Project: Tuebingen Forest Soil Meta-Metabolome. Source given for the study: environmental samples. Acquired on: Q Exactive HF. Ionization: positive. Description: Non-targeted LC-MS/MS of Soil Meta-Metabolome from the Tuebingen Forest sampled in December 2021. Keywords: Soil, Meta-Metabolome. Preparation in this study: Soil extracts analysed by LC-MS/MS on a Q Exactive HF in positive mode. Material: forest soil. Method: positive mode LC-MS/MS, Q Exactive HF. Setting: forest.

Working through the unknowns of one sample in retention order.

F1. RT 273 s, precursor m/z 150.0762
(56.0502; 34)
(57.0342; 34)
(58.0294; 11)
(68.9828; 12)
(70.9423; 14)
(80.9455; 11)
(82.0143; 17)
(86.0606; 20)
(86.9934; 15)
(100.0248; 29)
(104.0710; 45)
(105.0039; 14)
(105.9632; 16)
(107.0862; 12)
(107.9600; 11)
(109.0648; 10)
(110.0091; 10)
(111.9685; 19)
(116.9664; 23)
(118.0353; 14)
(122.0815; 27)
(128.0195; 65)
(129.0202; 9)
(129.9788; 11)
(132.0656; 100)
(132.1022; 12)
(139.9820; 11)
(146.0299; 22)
Likely formula C5H11NO4 ([M+H]+, ion C5H12NO4+). Some main peaks are unassigned, so the spectrum may be mixed.

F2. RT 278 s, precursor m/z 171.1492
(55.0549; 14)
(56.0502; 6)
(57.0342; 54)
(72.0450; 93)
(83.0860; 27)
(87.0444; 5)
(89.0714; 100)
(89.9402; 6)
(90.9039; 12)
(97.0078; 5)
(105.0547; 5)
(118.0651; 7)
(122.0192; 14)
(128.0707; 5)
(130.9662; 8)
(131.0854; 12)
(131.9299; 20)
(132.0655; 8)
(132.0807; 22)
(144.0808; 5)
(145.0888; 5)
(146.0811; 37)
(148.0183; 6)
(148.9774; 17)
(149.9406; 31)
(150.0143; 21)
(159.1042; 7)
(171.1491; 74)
Likely formula C9H18N2O ([M+H]+, ion C9H19N2O+). (p = 0.71).
Peaks:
  m/z 171.1491 C9H19N2O+ precursor
  m/z 89.0714 C3H9N2O+ (C6H10 lost)
  m/z 83.0860 C6H11+ (C3H8N2O lost)
  m/z 72.0450 C3H6NO+ (C6H13N lost)
  m/z 57.0342 C3H5O+ (C6H14N2 lost)
  m/z 56.0502 C3H6N+ (C6H13NO lost)
  m/z 55.0549 C4H7+ (C5H12N2O lost)

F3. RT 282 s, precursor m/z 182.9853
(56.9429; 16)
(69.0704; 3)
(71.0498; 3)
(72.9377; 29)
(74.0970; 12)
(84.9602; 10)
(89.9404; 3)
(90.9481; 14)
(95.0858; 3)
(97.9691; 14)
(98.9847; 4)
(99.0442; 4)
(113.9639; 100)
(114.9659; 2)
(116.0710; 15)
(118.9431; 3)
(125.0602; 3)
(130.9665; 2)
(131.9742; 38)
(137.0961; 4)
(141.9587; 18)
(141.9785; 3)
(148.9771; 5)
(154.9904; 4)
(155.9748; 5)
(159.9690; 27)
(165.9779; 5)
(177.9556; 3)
Reads as inorganic or metal-containing ion. (p = 0.80)

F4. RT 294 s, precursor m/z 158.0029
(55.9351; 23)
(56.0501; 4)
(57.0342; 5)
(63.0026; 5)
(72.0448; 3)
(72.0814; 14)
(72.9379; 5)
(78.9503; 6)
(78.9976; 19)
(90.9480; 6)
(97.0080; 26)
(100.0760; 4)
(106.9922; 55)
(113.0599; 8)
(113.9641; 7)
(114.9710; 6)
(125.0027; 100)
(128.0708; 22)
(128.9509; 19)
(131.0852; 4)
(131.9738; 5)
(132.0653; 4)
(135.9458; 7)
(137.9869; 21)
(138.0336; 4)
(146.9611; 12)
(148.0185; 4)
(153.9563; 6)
No annotation.

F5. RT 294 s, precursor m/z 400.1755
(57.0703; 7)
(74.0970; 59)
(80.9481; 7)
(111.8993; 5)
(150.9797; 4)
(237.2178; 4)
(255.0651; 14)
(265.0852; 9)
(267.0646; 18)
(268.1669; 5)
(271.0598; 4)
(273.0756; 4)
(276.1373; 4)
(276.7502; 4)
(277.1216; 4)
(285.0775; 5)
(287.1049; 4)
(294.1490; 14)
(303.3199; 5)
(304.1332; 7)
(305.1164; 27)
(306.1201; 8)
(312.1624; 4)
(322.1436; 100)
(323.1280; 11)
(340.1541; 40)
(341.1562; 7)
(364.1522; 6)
Best ion formula, uncertain: C22H26NO6+. (p = 0.84).
Peaks:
  m/z 340.1541 C20H22NO4+ (C2H4O2 lost)
  m/z 323.1280 C20H19O4+ (C2H7NO2 lost)
  m/z 322.1436 C20H20NO3+ (C2H6O3 lost)
  m/z 304.1332 C20H18NO2+ (C2H8O4 lost)
  m/z 294.1490 C19H20NO2+ (C3H6O4 lost)
  m/z 273.0756 C15H13O5+ (C7H13NO lost)
  m/z 271.0598 C15H11O5+ (C7H15NO lost)
  m/z 255.0651 C15H11O4+ (C7H15NO2 lost)
  m/z 74.0970 C4H12N+
  m/z 57.0703 C4H9+

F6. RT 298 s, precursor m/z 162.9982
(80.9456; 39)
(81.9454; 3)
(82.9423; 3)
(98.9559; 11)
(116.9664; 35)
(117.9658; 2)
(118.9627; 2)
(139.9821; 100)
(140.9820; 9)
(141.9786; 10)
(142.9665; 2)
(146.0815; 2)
Reads as inorganic or metal-containing ion. (p = 0.80)

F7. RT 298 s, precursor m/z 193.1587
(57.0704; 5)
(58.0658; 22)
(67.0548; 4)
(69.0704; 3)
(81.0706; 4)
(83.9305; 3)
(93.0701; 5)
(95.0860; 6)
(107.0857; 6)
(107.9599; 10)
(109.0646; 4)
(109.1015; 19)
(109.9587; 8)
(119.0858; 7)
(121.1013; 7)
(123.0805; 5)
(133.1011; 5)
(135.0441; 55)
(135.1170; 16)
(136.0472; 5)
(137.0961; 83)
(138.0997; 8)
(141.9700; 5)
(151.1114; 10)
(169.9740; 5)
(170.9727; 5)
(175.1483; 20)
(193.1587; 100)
Likely formula C13H20O ([M+H]+, ion C13H21O+). (p = 0.79).
Peaks:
  m/z 193.1587 C13H21O+ precursor
  m/z 175.1483 C13H19+ (H2O lost)
  m/z 151.1114 C10H15O+ (C3H6 lost)
  m/z 137.0961 C9H13O+ (C4H8 lost)
  m/z 135.1170 C10H15+ (C3H6O lost)
  m/z 123.0805 C8H11O+ (C5H10 lost)
  m/z 119.0858 C9H11+ (C4H10O lost)
  m/z 109.1015 C8H13+ (C5H8O lost)
  m/z 109.0646 C7H9O+ (C6H12 lost)
  m/z 107.0857 C8H11+ (C5H10O lost)
  m/z 95.0860 C7H11+ (C6H10O lost)
  m/z 93.0701 C7H9+ (C6H12O lost)
  m/z 81.0706 C6H9+ (C7H12O lost)
  m/z 67.0548 C5H7+ (C8H14O lost)
  m/z 57.0704 C4H9+ (C9H12O lost)

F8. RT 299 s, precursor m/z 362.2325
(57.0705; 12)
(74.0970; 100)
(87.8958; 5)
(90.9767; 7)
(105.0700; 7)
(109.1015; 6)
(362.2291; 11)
Ion formula C21H32NO4+; adduct and structure open. A better scan would help confirm this. (p = 0.97).
Peaks:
  m/z 109.1015 C8H13+
  m/z 105.0700 C8H9+
  m/z 57.0705 C4H9+

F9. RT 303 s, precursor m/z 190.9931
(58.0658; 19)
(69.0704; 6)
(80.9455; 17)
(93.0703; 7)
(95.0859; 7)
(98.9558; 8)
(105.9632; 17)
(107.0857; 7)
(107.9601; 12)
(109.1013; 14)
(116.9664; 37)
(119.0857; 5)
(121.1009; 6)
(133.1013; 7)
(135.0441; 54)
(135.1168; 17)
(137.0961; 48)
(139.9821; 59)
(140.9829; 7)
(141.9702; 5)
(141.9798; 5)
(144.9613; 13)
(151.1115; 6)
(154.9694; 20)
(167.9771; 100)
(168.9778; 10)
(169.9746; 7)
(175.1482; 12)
Reads as inorganic or metal-containing ion. (p = 0.80)

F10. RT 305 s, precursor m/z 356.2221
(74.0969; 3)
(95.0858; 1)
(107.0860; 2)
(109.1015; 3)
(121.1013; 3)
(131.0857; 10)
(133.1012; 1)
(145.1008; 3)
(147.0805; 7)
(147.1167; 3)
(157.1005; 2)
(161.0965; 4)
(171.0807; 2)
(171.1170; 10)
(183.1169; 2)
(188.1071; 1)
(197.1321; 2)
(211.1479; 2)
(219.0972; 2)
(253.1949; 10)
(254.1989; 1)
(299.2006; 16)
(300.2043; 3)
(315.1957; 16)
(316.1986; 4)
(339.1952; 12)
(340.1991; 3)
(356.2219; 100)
Best ion formula, uncertain: C22H30NO3+. (p = 0.79).
Peaks:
  m/z 356.2219 C22H30NO3+ precursor
  m/z 315.1957 C20H27O3+ (C2H3N lost)
  m/z 299.2006 C20H27O2+ (C2H3NO lost)
  m/z 253.1949 C19H25+ (C3H5NO3 lost)
  m/z 211.1479 C16H19+ (C6H11NO3 lost)
  m/z 197.1321 C15H17+ (C7H13NO3 lost)
  m/z 188.1071 C12H14NO+ (C10H16O2 lost)
  m/z 183.1169 C14H15+ (C8H15NO3 lost)
  m/z 171.1170 C13H15+ (C9H15NO3 lost)
  m/z 171.0807 C12H11O+ (C10H19NO2 lost)
  m/z 161.0965 C11H13O+ (C11H17NO2 lost)
  m/z 147.1167 C11H15+
  m/z 147.0805 C10H11O+
  m/z 145.1008 C11H13+
  m/z 131.0857 C10H11+
  m/z 109.1015 C8H13+
  m/z 107.0860 C8H11+
  m/z 95.0858 C7H11+
  m/z 74.0969 C4H12N+

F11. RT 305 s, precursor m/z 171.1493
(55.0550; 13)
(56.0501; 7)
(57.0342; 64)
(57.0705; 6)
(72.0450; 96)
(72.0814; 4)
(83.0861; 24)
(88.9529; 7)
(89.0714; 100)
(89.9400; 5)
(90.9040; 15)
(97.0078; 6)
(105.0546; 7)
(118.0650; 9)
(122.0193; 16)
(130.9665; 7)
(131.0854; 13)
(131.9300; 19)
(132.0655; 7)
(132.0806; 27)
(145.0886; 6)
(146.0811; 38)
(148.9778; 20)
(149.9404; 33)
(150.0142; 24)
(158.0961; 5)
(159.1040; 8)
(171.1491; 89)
Likely formula C9H18N2O ([M+H]+, ion C9H19N2O+). (p = 0.81).
Peaks:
  m/z 171.1491 C9H19N2O+ precursor
  m/z 89.0714 C3H9N2O+ (C6H10 lost)
  m/z 83.0861 C6H11+ (C3H8N2O lost)
  m/z 72.0814 C4H10N+ (C5H9NO lost)
  m/z 72.0450 C3H6NO+ (C6H13N lost)
  m/z 57.0705 C4H9+ (C5H10N2O lost)
  m/z 57.0342 C3H5O+ (C6H14N2 lost)
  m/z 56.0501 C3H6N+ (C6H13NO lost)
  m/z 55.0550 C4H7+ (C5H12N2O lost)

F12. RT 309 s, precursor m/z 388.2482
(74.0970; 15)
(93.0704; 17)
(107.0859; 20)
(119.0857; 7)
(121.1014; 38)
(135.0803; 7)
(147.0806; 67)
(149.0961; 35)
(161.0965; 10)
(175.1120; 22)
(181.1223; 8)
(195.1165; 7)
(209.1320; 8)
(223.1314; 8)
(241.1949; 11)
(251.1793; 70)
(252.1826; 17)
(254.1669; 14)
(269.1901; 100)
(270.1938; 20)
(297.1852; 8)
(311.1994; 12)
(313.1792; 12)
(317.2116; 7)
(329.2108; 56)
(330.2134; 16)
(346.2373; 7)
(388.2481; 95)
Best ion formula, uncertain: C23H34NO4+. (p = 0.82).
Peaks:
  m/z 388.2481 C23H34NO4+ precursor
  m/z 317.2116 C20H29O3+ (C3H5NO lost)
  m/z 297.1852 C20H25O2+ (C3H9NO2 lost)
  m/z 269.1901 C19H25O+ (C4H9NO3 lost)
  m/z 254.1669 C18H22O+•
  m/z 251.1793 C19H23+ (C4H11NO4 lost)
  m/z 241.1949 C18H25+ (C5H9NO4 lost)
  m/z 209.1320 C16H17+ (C7H17NO4 lost)
  m/z 195.1165 C15H15+ (C8H19NO4 lost)
  m/z 181.1223 C11H17O2+
  m/z 175.1120 C12H15O+
  m/z 161.0965 C11H13O+
  m/z 149.0961 C10H13O+
  m/z 147.0806 C10H11O+
  m/z 135.0803 C9H11O+
  m/z 119.0857 C9H11+
  m/z 107.0859 C8H11+
  m/z 93.0704 C7H9+
  m/z 74.0970 C4H12N+

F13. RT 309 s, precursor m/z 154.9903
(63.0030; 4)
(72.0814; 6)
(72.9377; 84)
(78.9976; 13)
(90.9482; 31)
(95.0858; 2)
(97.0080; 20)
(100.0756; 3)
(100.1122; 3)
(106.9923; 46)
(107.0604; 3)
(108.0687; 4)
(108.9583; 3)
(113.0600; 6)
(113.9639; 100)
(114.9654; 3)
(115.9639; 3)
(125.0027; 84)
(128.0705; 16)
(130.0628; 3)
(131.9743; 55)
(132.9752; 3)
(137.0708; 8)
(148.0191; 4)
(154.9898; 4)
Probably not a sample metabolite as such: iron adduct ion, FeC4H7N2O+. (p = 0.90)

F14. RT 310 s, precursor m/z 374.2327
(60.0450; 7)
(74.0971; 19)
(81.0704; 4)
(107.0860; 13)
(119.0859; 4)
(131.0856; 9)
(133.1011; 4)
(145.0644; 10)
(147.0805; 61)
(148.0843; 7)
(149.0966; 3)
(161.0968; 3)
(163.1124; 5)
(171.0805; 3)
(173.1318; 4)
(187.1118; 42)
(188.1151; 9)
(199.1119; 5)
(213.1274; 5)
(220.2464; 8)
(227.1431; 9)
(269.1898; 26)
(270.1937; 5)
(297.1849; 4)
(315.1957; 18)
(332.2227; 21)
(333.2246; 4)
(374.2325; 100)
Best ion formula, uncertain: C22H32NO4+. (p = 0.61).
Peaks:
  m/z 374.2325 C22H32NO4+ precursor
  m/z 332.2227 C20H30NO3+ (C2H2O lost)
  m/z 315.1957 C20H27O3+ (C2H5NO lost)
  m/z 297.1849 C20H25O2+ (C2H7NO2 lost)
  m/z 269.1898 C19H25O+ (C3H7NO3 lost)
  m/z 227.1431 C16H19O+ (C6H13NO3 lost)
  m/z 213.1274 C15H17O+ (C7H15NO3 lost)
  m/z 199.1119 C14H15O+ (C8H17NO3 lost)
  m/z 187.1118 C13H15O+ (C9H17NO3 lost)
  m/z 171.0805 C12H11O+
  m/z 163.1124 C11H15O+
  m/z 161.0968 C11H13O+
  m/z 149.0966 C10H13O+
  m/z 147.0805 C10H11O+
  m/z 145.0644 C10H9O+
  m/z 131.0856 C10H11+
  m/z 119.0859 C9H11+
  m/z 107.0860 C8H11+
  m/z 81.0704 C6H9+
  m/z 74.0971 C4H12N+
  m/z 60.0450 C2H6NO+

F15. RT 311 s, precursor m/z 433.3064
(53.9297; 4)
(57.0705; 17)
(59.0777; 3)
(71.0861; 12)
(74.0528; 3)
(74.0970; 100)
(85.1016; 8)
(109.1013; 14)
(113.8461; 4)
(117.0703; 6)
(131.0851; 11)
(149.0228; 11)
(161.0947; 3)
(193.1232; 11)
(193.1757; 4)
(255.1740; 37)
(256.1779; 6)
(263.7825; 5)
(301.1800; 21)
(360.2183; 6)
Likely formula C25H37NO4 ([M+NH4]+, ion C25H41N2O4+). (p = 0.74).
Peaks:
  m/z 360.2183 C21H30NO4+ (C4H11N lost)
  m/z 301.1800 C19H25O3+ (C6H16N2O lost)
  m/z 255.1740 C18H23O+ (C7H18N2O3 lost)
  m/z 193.1232 C12H17O2+
  m/z 149.0228 C8H5O3+
  m/z 131.0851 C10H11+
  m/z 117.0703 C9H9+
  m/z 109.1013 C8H13+
  m/z 85.1016 C6H13+
  m/z 74.0970 C4H12N+
  m/z 71.0861 C5H11+
  m/z 57.0705 C4H9+

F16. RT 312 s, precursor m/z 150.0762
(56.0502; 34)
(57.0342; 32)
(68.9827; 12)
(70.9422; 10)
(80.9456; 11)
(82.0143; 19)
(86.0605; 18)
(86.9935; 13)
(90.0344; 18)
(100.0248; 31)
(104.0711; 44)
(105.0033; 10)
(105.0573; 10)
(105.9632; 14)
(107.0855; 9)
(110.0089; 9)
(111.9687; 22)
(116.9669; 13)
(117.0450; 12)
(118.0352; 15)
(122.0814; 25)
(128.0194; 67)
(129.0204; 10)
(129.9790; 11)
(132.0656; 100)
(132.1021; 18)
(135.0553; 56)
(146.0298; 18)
Likely formula C5H11NO4 ([M+H]+, ion C5H12NO4+). Some main peaks are unassigned, so the spectrum may be mixed.

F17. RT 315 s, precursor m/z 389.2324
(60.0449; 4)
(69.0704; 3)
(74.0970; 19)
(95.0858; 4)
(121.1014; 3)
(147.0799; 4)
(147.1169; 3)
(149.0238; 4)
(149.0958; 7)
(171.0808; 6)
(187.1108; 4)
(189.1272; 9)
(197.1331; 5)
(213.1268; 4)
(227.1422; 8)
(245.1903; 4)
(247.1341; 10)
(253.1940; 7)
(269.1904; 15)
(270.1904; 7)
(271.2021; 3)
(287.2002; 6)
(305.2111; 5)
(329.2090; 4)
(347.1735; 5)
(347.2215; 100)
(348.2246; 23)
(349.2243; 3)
Best ion formula, uncertain: C23H33O5+. (p = 0.81).
Peaks:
  m/z 347.2215 C21H31O4+ (C2H2O lost)
  m/z 305.2111 C19H29O3+ (C4H4O2 lost)
  m/z 269.1904 C19H25O+ (C4H8O4 lost)
  m/z 247.1341 C15H19O3+ (C8H14O2 lost)
  m/z 245.1903 C17H25O+ (C6H8O4 lost)
  m/z 197.1331 C15H17+ (C8H16O5 lost)
  m/z 189.1272 C13H17O+
  m/z 171.0808 C12H11O+
  m/z 149.0958 C10H13O+
  m/z 149.0238 C8H5O3+
  m/z 95.0858 C7H11+

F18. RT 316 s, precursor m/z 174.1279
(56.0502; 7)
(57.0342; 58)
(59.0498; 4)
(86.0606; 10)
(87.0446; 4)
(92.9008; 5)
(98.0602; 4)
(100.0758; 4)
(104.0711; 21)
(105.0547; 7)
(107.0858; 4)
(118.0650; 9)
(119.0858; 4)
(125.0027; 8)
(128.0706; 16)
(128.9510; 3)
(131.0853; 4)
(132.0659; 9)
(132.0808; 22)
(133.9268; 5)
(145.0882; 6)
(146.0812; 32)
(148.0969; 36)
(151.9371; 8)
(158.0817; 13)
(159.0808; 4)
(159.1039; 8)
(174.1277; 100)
Best ion formula, uncertain: C12H16N+. Some main peaks are unassigned, so the spectrum may be mixed.

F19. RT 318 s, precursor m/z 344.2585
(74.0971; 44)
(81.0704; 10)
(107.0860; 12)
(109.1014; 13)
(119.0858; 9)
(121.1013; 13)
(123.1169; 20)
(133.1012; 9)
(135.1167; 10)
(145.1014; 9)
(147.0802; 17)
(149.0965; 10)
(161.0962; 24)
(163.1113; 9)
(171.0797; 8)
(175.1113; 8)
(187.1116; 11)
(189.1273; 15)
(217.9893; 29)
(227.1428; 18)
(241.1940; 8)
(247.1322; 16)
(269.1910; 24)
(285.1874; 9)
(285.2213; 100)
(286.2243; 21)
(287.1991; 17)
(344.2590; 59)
Best ion formula, uncertain: C22H34NO2+. (p = 0.63).
Peaks:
  m/z 344.2590 C22H34NO2+ precursor
  m/z 285.2213 C20H29O+ (C2H5NO lost)
  m/z 269.1910 C19H25O+ (C3H9NO lost)
  m/z 227.1428 C16H19O+ (C6H15NO lost)
  m/z 189.1273 C13H17O+ (C9H17NO lost)
  m/z 187.1116 C13H15O+ (C9H19NO lost)
  m/z 175.1113 C12H15O+ (C10H19NO lost)
  m/z 163.1113 C11H15O+ (C11H19NO lost)
  m/z 161.0962 C11H13O+ (C11H21NO lost)
  m/z 149.0965 C10H13O+ (C12H21NO lost)
  m/z 147.0802 C10H11O+ (C12H23NO lost)
  m/z 145.1014 C11H13+ (C11H21NO2 lost)
  m/z 135.1167 C10H15+
  m/z 123.1169 C9H15+
  m/z 119.0858 C9H11+
  m/z 109.1014 C8H13+
  m/z 107.0860 C8H11+
  m/z 81.0704 C6H9+
  m/z 74.0971 C4H12N+
